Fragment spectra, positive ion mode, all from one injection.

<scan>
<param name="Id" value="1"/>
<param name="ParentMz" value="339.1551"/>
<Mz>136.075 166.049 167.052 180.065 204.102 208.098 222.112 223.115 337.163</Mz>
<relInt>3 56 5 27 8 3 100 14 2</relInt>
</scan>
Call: Likely formula C16H22N2O6 ([M+H]+, ion C16H23N2O6+). Confidence 0.76. Elutes at 214 s.
Candidates for C16H22N2O6 [M+H]+, with the chance of each: CC(C)CC(Nc1cc(C(=O)O)ccc1O)C(=O)NC(C)C(=O)O (in silico), p=0.15 | none of these, p=0.85
Fragment ions: m/z 166.049 C8H8NO3+ | m/z 180.065 C9H10NO3+ | m/z 204.102 C12H14NO2+ | m/z 222.112 C12H16NO3+

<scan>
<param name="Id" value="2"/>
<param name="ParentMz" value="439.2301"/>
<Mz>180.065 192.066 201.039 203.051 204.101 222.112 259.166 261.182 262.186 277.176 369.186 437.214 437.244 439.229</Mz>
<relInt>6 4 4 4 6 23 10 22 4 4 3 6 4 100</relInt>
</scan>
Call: Ion formula C21H36NaO8+; adduct and structure open. A better scan would help confirm this. Elutes at 216 s.

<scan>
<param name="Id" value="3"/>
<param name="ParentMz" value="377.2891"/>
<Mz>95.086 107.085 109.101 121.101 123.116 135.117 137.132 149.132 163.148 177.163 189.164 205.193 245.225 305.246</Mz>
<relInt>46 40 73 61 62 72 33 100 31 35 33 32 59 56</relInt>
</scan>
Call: Tentative composition C20H41O6+. This ion alone may not settle the call. Confidence 0.72. Elutes at 217 s.
Fragment ions: m/z 95.086 C7H11+ | m/z 107.085 C8H11+ | m/z 109.101 C8H13+ | m/z 123.116 C9H15+ | m/z 135.117 C10H15+ | m/z 137.132 C10H17+ | m/z 149.132 C11H17+ | m/z 163.148 C12H19+ | m/z 177.163 C13H21+ | m/z 189.164 C14H21+ | m/z 245.225 C18H29+ | m/z 305.246 C20H33O2+

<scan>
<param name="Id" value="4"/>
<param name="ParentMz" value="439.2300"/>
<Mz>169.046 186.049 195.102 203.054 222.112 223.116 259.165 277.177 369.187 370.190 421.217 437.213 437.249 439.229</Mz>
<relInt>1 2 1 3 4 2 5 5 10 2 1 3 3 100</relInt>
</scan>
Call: Tentative composition C21H36NaO8+. A better scan would help confirm this. Elutes at 219 s.

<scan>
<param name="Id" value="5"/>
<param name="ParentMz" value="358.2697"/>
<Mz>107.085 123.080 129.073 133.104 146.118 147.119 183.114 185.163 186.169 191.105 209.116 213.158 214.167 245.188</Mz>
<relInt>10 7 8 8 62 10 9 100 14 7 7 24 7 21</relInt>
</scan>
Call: Small ions: 146.118 C7H16NO2+, 123.080 C8H11O+, 107.085 C8H11+. Elutes at 219 s.

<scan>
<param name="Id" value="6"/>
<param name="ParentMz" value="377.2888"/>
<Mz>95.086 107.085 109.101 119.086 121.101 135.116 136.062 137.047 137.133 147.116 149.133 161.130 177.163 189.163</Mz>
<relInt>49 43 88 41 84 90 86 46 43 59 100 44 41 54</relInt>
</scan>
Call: Tentative composition C20H41O6+. This ion alone may not settle the call. Confidence 0.62. Elutes at 221 s.
Fragment ions: m/z 95.086 C7H11+ | m/z 107.085 C8H11+ | m/z 109.101 C8H13+ | m/z 119.086 C9H11+ | m/z 135.116 C10H15+ | m/z 137.133 C10H17+ | m/z 147.116 C11H15+ | m/z 149.133 C11H17+ | m/z 177.163 C13H21+ | m/z 189.163 C14H21+

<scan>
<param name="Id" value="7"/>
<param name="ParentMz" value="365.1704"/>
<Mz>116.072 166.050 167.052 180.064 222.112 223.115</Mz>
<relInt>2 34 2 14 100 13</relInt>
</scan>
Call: Likely formula C18H24N2O6 ([M+H]+, ion C18H25N2O6+). Likely class: Carboxylic acids and derivatives. Confidence 0.77. Elutes at 223 s.
Fragment ions: m/z 166.050 C8H8NO3+ | m/z 180.064 C9H10NO3+ | m/z 222.112 C12H16NO3+

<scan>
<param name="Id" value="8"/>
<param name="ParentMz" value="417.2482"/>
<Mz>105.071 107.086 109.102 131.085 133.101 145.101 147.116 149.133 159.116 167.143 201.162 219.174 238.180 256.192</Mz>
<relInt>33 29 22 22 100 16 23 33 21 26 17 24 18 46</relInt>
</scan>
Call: Likely formula C21H36O8 ([M+H]+, ion C21H37O8+). Confidence 0.82. Elutes at 223 s.
Fragment ions: m/z 105.071 C8H9+ | m/z 107.086 C8H11+ | m/z 109.102 C8H13+ | m/z 131.085 C10H11+ | m/z 149.133 C11H17+ | m/z 159.116 C12H15+ | m/z 167.143 C11H19O+ | m/z 219.174 C15H23O+

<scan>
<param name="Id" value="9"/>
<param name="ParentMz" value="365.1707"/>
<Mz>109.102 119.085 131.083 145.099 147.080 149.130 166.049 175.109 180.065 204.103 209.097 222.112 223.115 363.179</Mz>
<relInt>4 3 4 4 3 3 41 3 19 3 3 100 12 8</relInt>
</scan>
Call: Likely formula C18H24N2O6 ([M+H]+, ion C18H25N2O6+). Likely class: Carboxylic acids and derivatives. Confidence 0.74. Elutes at 224 s.
Fragment ions: m/z 109.102 C8H13+ | m/z 180.065 C9H10NO3+ | m/z 222.112 C12H16NO3+

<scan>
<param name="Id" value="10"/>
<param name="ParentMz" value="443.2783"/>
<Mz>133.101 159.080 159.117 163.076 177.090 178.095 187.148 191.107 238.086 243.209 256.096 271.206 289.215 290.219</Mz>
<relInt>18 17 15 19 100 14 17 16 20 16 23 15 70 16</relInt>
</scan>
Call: Tentative composition C27H39O5+. Confidence 0.65. Elutes at 229 s.
Fragment ions: m/z 159.080 C11H11O+ | m/z 159.117 C12H15+ | m/z 163.076 C10H11O2+ | m/z 177.090 C11H13O2+ | m/z 187.148 C14H19+ | m/z 191.107 C12H15O2+ | m/z 271.206 C19H27O+ | m/z 289.215 C19H29O2+

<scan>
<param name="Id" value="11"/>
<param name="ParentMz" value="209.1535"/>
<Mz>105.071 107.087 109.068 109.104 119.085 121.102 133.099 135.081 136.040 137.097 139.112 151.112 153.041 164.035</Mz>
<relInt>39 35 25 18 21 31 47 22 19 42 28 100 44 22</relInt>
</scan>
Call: Likely formula C13H20O2 ([M+H]+, ion C13H21O2+). Elutes at 230 s.

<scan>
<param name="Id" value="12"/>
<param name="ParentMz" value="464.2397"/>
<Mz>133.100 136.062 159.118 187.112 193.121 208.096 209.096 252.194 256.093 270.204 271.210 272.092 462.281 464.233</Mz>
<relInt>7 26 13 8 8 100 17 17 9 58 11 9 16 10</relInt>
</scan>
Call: Not annotated. Elutes at 234 s.

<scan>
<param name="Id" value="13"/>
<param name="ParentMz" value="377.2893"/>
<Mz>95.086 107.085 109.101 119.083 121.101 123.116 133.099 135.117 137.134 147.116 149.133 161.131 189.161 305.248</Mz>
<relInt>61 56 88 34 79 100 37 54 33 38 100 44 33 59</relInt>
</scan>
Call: Tentative composition C20H41O6+. This ion alone may not settle the call. Confidence 0.65. Elutes at 241 s.
Fragment ions: m/z 95.086 C7H11+ | m/z 107.085 C8H11+ | m/z 109.101 C8H13+ | m/z 123.116 C9H15+ | m/z 135.117 C10H15+ | m/z 147.116 C11H15+ | m/z 149.133 C11H17+ | m/z 305.248 C20H33O2+

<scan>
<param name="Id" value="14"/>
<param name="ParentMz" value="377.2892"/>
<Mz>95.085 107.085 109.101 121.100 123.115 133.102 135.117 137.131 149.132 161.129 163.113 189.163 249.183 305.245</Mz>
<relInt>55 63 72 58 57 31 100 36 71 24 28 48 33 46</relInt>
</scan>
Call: Tentative composition C20H41O6+. This ion alone may not settle the call. Elutes at 242 s.

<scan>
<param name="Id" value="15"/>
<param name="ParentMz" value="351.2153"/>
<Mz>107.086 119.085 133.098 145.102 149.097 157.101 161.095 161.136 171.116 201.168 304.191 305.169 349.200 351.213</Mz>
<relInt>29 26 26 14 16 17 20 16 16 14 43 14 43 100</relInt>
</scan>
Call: Small ions: 171.116 C13H15+, 157.101 C12H13+, 119.085 C9H11+, 107.086 C8H11+. Elutes at 251 s.

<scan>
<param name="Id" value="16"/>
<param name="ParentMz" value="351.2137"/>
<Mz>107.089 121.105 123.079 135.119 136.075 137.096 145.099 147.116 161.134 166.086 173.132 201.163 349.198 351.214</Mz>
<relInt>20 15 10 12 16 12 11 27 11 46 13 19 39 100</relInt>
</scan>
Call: Small ions: 173.132 C13H17+, 147.116 C11H15+. Elutes at 252 s.

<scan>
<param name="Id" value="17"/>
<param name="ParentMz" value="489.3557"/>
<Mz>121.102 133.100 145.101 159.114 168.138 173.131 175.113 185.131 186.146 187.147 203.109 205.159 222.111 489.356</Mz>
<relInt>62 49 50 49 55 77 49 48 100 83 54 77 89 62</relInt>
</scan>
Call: Tentative composition C30H49O5+. Elutes at 252 s.

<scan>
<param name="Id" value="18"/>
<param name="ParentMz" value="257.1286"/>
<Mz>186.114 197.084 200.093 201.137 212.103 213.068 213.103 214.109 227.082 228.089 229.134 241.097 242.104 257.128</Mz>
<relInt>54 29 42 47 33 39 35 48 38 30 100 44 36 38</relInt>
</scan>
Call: Tentative composition C15H17N2O2+. Confidence 0.78. Elutes at 254 s.
Fragment ions: m/z 186.114 C12H14N2+• | m/z 197.084 C13H11NO+• | m/z 200.093 C12H12N2O+• | m/z 213.103 C13H13N2O+ | m/z 214.109 C13H14N2O+• | m/z 227.082 C13H11N2O2+ | m/z 228.089 C13H12N2O2+• | m/z 229.134 C14H17N2O+ | m/z 241.097 C14H13N2O2+ | m/z 242.104 C14H14N2O2+• | m/z 257.128 C15H17N2O2+ precursor

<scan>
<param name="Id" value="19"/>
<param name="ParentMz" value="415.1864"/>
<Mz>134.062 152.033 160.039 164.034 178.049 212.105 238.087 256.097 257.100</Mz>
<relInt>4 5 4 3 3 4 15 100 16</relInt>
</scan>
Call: Tentative composition C22H27N2O6+. Confidence 0.68. Elutes at 257 s.
Fragment ions: m/z 152.033 C7H6NO3+ | m/z 238.087 C15H12NO2+ | m/z 256.097 C15H14NO3+

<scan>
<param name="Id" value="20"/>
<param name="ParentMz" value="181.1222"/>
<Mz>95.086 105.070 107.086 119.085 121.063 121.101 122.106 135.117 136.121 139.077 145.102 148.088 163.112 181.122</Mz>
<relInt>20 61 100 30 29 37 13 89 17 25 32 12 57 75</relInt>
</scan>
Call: [M+H]+ of C11H16O2, probably Dihydroactinidiolide, CC1(C)CCCC2(C)OC(=O)C=C12. Confidence 0.73. Elutes at 264 s.
Candidates for C11H16O2 [M+H]+, with the chance of each: Dihydroactinidiolide, CC1(C)CCCC2(C)OC(=O)C=C12, p=0.73 | 3,6,6-trimethyl-4,5,7,7a-tetrahydro-1-benzofuran-2-one, CC1=C2CCC(C)(C)CC2OC1=O, p=0.06 | 3,4-dimethyl-1-oxaspiro[4.5]dec-3-en-2-one, CC1=C(C)C2(CCCCC2)OC1=O, p=0.05 | none of these, p=0.16
Fragment ions: m/z 95.086 C7H11+ | m/z 105.070 C8H9+ | m/z 107.086 C8H11+ | m/z 119.085 C9H11+ | m/z 135.117 C10H15+ | m/z 148.088 C10H12O+• | m/z 163.112 C11H15O+ | m/z 181.122 C11H17O2+ precursor

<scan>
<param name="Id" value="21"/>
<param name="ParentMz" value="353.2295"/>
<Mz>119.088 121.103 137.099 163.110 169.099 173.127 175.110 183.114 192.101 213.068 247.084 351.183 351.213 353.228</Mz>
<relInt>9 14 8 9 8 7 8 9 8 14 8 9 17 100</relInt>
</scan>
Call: Unknown. Elutes at 264 s.

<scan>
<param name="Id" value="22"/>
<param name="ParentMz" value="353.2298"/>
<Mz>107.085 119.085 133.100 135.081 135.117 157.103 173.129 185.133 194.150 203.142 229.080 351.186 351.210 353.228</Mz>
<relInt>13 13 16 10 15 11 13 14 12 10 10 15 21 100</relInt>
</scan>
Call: Tentative composition C18H34NaO5+. A better scan would help confirm this. Elutes at 265 s.

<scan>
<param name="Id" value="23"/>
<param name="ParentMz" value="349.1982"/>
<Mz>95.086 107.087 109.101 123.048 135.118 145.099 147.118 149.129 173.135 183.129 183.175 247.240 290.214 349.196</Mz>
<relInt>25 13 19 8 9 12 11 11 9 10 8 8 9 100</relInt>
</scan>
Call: Tentative composition C18H30NaO5+. Elutes at 271 s.

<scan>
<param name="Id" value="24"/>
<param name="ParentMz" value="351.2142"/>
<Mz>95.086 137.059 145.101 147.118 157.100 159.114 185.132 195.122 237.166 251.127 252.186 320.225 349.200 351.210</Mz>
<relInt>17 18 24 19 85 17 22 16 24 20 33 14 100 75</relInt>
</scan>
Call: Small ions: 157.100 C12H13+, 95.086 C7H11+. Elutes at 278 s.

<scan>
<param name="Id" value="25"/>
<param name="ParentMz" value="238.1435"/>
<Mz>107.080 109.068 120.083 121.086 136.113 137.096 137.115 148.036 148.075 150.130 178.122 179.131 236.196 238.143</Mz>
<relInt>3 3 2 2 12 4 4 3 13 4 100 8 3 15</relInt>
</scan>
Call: Likely formula C13H19NO3 ([M+H]+, ion C13H20NO3+). Confidence 0.86. Elutes at 278 s.
Fragment ions: m/z 136.113 C9H14N+ | m/z 137.096 C9H13O+ | m/z 148.075 C9H10NO+ | m/z 178.122 C11H16NO+ | m/z 238.143 C13H20NO3+ precursor

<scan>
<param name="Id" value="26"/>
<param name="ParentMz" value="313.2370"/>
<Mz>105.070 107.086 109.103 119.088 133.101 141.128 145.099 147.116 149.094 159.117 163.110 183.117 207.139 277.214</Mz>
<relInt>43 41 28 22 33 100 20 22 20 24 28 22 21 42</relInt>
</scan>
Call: Likely formula C18H32O4 ([M+H]+, ion C18H33O4+). Elutes at 283 s.

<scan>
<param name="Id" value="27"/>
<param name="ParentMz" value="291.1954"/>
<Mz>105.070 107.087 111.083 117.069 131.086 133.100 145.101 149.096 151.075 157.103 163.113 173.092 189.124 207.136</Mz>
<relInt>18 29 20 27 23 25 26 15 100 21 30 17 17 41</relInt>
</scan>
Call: Ion formula C18H27O3+; adduct and structure open. Elutes at 285 s.

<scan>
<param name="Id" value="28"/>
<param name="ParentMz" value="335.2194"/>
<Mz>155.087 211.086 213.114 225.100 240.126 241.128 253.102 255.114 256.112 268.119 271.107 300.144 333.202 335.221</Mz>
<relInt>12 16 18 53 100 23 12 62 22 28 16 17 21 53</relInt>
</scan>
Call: Unassigned. Elutes at 297 s.

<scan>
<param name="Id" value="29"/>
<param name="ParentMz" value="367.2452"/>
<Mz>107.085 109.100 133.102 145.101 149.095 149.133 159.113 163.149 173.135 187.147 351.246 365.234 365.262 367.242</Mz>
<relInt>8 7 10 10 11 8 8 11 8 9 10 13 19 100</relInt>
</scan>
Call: Small ions: 159.113 C7H15N2O2+, 107.085 C8H11+. Elutes at 299 s.

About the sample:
Species: Atta texana
Mass spectrometer: maXis
Study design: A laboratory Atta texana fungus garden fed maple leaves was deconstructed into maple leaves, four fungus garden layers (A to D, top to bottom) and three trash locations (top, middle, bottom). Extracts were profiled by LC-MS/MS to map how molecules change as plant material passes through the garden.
Extract: dichloromethane-methanol (2:1)
Setting: fungus garden layer A
Material: fungus garden
Method: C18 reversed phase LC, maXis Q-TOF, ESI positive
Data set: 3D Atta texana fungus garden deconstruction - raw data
Tags: Atta texana, Fungus-growing Atta texana
Repository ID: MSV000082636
